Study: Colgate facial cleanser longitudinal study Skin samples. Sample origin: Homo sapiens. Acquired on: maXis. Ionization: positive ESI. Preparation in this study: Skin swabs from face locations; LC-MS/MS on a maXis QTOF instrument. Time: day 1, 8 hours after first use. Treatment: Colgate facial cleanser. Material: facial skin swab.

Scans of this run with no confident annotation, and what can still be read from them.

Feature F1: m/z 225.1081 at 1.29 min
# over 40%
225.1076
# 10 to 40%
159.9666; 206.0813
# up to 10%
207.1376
Ion formula probably C10H18NaO4+. A better scan would help confirm this.

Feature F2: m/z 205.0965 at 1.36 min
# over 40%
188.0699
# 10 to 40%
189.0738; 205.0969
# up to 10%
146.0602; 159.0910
[M+H]+ of C11H12N2O2, probably Tryptophan, NC(Cc1c[nH]c2ccccc12)C(=O)O.
Assigned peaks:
  146.0602 C9H8NO+ (loss of C2H5NO)
  159.0910 C10H11N2+ tryptophan immonium
  188.0699 C11H10NO2+ (loss of NH3)
  205.0969 C11H13N2O2+ precursor
Ranked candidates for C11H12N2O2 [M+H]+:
  Tryptophan, NC(Cc1c[nH]c2ccccc12)C(=O)O, p=0.78
  not listed, p=0.22

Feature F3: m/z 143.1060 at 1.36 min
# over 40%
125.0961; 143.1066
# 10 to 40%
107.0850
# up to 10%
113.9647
C8H15O2+; most likely C8H14O2 as [M+H]+. No structure assigned.
Assigned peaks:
  107.0850 C8H11+ (loss of 2 H2O)
  125.0961 C8H13O+ (loss of H2O)
  143.1066 C8H15O2+ precursor
Ranked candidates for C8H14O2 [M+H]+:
  gamma-Octanolactone, CCCCC1CCC(=O)O1, p=0.11
  2,2,4,4-tetramethyloxolan-3-one, CC1(C)COC(C)(C)C1=O, p=0.04
  3-pent-4-en-2-yldioxolane, C=CCC(C)C1CCOO1, p=0.03
  2-ethyl-2-methyloxan-3-one, CCC1(C)OCCCC1=O, p=0.03
  5-hydroxy-3-methylhept-6-en-2-one, C=CC(O)CC(C)C(C)=O, p=0.03
  not listed, p=0.76

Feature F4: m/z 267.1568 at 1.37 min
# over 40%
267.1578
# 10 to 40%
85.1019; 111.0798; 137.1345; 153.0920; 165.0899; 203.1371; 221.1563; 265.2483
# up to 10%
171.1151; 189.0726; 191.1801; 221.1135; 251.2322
Ion formula probably C15H23O4+. A better scan would help confirm this.

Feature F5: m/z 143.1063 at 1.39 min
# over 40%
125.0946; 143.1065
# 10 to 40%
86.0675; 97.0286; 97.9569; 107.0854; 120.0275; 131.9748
C8H15O2+; most likely C8H14O2 as [M+H]+. No structure assigned. A better scan would help confirm this.
Assigned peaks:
  107.0854 C8H11+ (loss of 2 H2O)
  125.0946 C8H13O+ (loss of H2O)
  143.1065 C8H15O2+ precursor
Ranked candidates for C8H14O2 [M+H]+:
  gamma-Octanolactone, CCCCC1CCC(=O)O1, p=0.28
  4,5,6-trimethyloxan-2-one, CC1CC(=O)OC(C)C1C, p=0.04
  5,5,6-trimethyloxan-2-one, CC1OC(=O)CCC1(C)C, p=0.03
  not listed, p=0.65

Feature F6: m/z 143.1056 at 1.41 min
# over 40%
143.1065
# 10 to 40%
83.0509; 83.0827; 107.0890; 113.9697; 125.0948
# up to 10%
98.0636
Composition C8H15O2+; not identified further. A better scan would help confirm this.

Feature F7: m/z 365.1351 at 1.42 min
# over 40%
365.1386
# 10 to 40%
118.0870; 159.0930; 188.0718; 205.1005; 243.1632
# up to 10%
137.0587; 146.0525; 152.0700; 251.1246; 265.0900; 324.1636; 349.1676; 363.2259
Ion formula probably C20H22NaO5+. This ion alone may not settle the call.

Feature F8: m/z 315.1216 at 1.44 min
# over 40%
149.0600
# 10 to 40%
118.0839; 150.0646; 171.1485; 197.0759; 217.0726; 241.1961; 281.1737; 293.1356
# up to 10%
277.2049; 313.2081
Composition C18H19O5+; not identified further. A better scan would help confirm this.
